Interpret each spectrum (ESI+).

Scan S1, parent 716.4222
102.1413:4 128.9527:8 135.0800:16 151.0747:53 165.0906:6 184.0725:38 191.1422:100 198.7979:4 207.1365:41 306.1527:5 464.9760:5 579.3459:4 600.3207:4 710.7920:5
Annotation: Candidate ion formulas, none certain: C40H63NO8P+ 0.20. By mass alone: 135.0800 C9H11O+. tR 29.0 min.

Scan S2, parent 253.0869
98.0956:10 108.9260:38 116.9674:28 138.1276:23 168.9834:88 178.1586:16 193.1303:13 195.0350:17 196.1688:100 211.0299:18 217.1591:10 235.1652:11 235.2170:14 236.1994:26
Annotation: Unassigned. tR 29.5 min.

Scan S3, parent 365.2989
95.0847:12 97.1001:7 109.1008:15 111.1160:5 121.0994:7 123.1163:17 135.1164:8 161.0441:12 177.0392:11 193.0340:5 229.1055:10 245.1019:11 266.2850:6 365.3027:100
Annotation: Tentative composition C21H42NaO3+. Another ion of the same compound would help confirm this. tR 29.5 min.

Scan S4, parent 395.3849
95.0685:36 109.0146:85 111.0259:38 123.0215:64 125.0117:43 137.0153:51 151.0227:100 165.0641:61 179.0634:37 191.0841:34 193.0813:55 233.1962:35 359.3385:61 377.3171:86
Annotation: Composition C26H51O2+; not identified further. This scan alone may not settle the call. Some main peaks are unassigned, so the spectrum may be mixed. tR 29.7 min.

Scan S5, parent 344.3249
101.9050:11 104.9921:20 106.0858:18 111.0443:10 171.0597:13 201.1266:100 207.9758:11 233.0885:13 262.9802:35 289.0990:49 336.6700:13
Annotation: By mass alone: 111.0443 C6H7O2+, 106.0858 C4H12NO2+. tR 29.8 min.

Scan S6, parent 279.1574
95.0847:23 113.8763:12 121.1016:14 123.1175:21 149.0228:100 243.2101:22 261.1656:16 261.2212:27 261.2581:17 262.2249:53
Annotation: Composition C16H23O4+; not identified further. This scan alone may not settle the call. tR 30.1 min.

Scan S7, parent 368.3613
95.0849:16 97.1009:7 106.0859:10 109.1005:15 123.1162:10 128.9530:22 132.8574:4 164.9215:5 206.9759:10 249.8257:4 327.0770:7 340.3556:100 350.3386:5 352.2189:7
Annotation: By mass alone: 123.1162 C9H15+, 109.1005 C8H13+, 106.0859 C4H12NO2+, 97.1009 C7H13+, 95.0849 C7H11+. tR 30.2 min.

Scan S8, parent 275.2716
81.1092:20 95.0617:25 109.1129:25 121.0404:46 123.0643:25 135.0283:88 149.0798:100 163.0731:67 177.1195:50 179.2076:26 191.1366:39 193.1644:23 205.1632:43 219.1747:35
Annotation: Composition C20H35+; not identified further. This scan alone may not settle the call. Some main peaks are unassigned, so the spectrum may be mixed. tR 30.3 min.

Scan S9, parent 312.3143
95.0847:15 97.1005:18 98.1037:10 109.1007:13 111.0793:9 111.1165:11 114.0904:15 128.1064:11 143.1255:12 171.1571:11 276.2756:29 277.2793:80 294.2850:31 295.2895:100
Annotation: Losses from the precursor: NH3 to 295.2895, H2O + NH3 to 277.2793. By mass alone: 111.1165 C8H15+, 109.1007 C8H13+, 97.1005 C7H13+, 95.0847 C7H11+. tR 30.3 min.

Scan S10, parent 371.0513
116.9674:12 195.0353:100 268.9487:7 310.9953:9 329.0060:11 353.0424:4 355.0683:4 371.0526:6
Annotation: Reads as metal adduct ion. This scan alone may not settle the call. tR 30.4 min.

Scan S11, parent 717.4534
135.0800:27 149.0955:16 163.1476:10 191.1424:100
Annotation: [M+NH4]+ of C42H57N3O6, probably Antioxidant TH-1790, Cc1cc(C(C)(C)C)c(O)c(C)c1Cn1c(=O)n(Cc2c(C)cc(C(C)(C)C)c(O)c2C)c(=O)n(Cc2c(C)cc(C(C)(C)C)c(O)c2C)c1=O. tR 30.4 min.
Possible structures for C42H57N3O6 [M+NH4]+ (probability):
  Antioxidant TH-1790, Cc1cc(C(C)(C)C)c(O)c(C)c1Cn1c(=O)n(Cc2c(C)cc(C(C)(C)C)c(O)c2C)c(=O)n(Cc2c(C)cc(C(C)(C)C)c(O)c2C)c1=O (82%)
  none of these (18%)

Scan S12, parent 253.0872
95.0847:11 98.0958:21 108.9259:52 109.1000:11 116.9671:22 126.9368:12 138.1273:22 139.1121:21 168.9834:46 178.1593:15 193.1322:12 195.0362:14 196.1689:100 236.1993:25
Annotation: By mass alone: 95.0847 C7H11+. tR 30.7 min.

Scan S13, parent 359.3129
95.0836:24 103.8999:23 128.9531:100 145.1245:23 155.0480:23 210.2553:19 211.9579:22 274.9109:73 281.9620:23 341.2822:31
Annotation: Tentative composition C21H43O4+. This scan alone may not settle the call. tR 30.8 min.

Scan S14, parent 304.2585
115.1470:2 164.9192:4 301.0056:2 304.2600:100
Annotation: Composition C18H35NNaO+; not identified further. Another ion of the same compound would help confirm this. tR 30.8 min.

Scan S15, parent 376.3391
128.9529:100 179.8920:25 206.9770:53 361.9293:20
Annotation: Tentative composition C21H46NO4+. This scan alone may not settle the call. tR 31.0 min.

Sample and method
Sample origin: Homo sapiens
Mass spectrometer: LTQ Orbitrap Velos
Study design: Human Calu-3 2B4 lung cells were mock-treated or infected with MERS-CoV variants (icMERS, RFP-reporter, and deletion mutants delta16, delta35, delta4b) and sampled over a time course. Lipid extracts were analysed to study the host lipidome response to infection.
Method: lipidomics, positive mode
Time: 7 hours
Treatment: MERS-CoV delta4b mutant infection
Material: Calu-3 2B4 cells
Data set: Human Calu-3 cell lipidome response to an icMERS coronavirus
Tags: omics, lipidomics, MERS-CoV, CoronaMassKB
